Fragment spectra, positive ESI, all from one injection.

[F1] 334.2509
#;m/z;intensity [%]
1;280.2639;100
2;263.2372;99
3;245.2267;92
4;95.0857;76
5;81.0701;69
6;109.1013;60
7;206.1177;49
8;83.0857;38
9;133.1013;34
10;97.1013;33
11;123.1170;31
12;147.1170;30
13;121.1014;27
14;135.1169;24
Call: Low-mass fragments fit 147.1170 C11H15+, 135.1169 C10H15+, 133.1013 C10H13+, 123.1170 C9H15+, 121.1014 C9H13+, 109.1013 C8H13+, 97.1013 C7H13+, 95.0857 C7H11+, 83.0857 C6H11+, 81.0701 C6H9+. Formula: undetermined. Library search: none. RT 10.5 min.

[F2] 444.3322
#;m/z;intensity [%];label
1;315.1806;100;C16H27O6+
2;89.0599;62;
3;121.0649;57;C8H9O+
4;133.0860;47;
5;165.0912;41;C10H13O2+
6;427.3058;29;C24H43O6+ loss of NH3
7;199.0732;27;
8;299.1621;23;
9;277.2166;18;
10;209.1174;17;C12H17O3+
11;233.1903;15;C16H25O+
12;399.2511;13;
13;147.0806;10;C10H11O+
14;177.1125;8;
Call: Tentatively CC(C)(C)CC(C)(C)c1ccc(OCCOCCOCCOCCOCCO)cc1 or a related isomer (C24H42O6, [M+NH4]+). Likely class: Benzene and substituted derivatives. RT 10.5 min.
Candidates for C24H42O6 [M+NH4]+, with the chance of each: 35% CC(C)(C)CC(C)(C)c1ccc(OCCOCCOCCOCCOCCO)cc1 | 65% none of these

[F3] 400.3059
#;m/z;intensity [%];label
1;271.1542;100;C14H23O5+
2;121.0648;49;C8H9O+
3;165.0912;35;C10H13O2+
4;89.0598;32;
5;133.0860;19;
6;383.2794;11;C22H39O5+ loss of NH3
7;199.0730;10;
8;209.1173;9;C12H17O3+
9;93.0700;5;C7H9+
10;200.0764;5;
11;233.1902;4;
12;177.1124;4;
13;147.0805;4;C10H11O+
14;277.2163;4;
Call: Tentatively Triton X-45(n=4), CC(C)(C)CC(C)(C)c1ccc(OCCOCCOCCOCCO)cc1 or a related isomer (C22H38O5, [M+NH4]+). RT 10.5 min.
Candidates for C22H38O5 [M+NH4]+, with the chance of each: 35% Triton X-45(n=4), CC(C)(C)CC(C)(C)c1ccc(OCCOCCOCCOCCO)cc1 | 65% none of these

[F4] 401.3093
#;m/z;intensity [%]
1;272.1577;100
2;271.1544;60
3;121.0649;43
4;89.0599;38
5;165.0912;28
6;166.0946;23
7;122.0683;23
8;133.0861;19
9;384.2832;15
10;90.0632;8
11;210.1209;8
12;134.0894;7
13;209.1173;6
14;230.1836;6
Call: Likely formula C22H38O5 ([M+NH4]+, ion C22H42NO5+). The selected precursor is its M+1 isotope peak. RT 10.5 min.

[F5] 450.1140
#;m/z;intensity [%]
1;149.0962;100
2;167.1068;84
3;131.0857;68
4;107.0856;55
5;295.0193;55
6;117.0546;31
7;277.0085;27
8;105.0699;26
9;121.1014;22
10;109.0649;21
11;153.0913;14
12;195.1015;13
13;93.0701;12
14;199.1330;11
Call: Low-mass fragments fit 167.1068 C10H15O2+, 153.0913 C9H13O2+, 149.0962 C10H13O+, 131.0857 C10H11+, 121.1014 C9H13+, 117.0546 C5H9O3+, 109.0649 C7H9O+, 107.0856 C8H11+, 105.0699 C8H9+, 93.0701 C7H9+. Tentative formulas, best first: C15H26NNaO11P+ 0.17. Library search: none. RT 10.5 min.

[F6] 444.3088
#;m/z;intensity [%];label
1;315.1807;100;
2;121.0649;62;C8H9O+
3;89.0599;60;C4H9O2+
4;133.0861;44;C6H13O3+
5;165.0913;42;C10H13O2+
6;427.3057;35;
7;199.0729;31;C6H16O5P+
8;299.1620;22;C12H28O6P+
9;93.0700;22;C7H9+
10;403.2080;21;
11;209.1174;18;C12H17O3+
12;233.1903;16;C16H25O+
13;399.2504;16;C18H40O7P+ loss of C2H7N
14;277.2169;14;C18H29O2+
Call: Ion formula probably C20H47NO7P+. A better scan would help confirm this. RT 10.5 min.

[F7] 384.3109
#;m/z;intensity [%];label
1;343.1329;100;
2;367.2278;48;
3;95.0856;42;C7H11+
4;107.0858;36;C8H11+
5;227.1050;34;
6;167.1068;30;C10H15O2+
7;149.0968;28;C10H13O+
8;109.1016;27;C8H13+
9;343.2253;26;
10;89.0599;26;
11;93.0701;24;C7H9+
12;131.0860;23;C10H11+
13;81.0701;21;C6H9+
14;123.1166;20;C9H15+
Call: Ion formula probably C22H42NO4+. RT 10.5 min.

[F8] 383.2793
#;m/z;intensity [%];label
1;271.1546;100;C14H23O5+
2;121.0649;88;C8H9O+
3;89.0599;62;
4;315.1911;54;
5;165.0911;53;C10H13O2+
6;95.0857;26;C7H11+
7;200.1368;26;
8;133.0860;25;
9;93.0700;25;C7H9+
10;109.1012;21;C8H13+
11;107.0857;20;C8H11+
12;209.1179;19;C12H17O3+
13;256.1468;18;
14;214.1522;18;
Call: Likely formula C22H38O5 ([M+H]+, ion C22H39O5+). RT 10.5 min.
Candidates for C22H38O5 [M+H]+, with the chance of each: 13% misoprostol, CCCCC(C)(O)CC=CC1C(O)CC(=O)C1CCCCCCC(=O)OC | 87% none of these

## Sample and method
Source given for the study: environmental samples
Mass spectrometer: Q Exactive
Study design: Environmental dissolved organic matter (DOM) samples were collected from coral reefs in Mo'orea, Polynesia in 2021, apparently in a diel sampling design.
Material: reef water dissolved organic matter
Setting: coral reef
Data set: Moorea2021 Diel PearlJam Recharge
Repository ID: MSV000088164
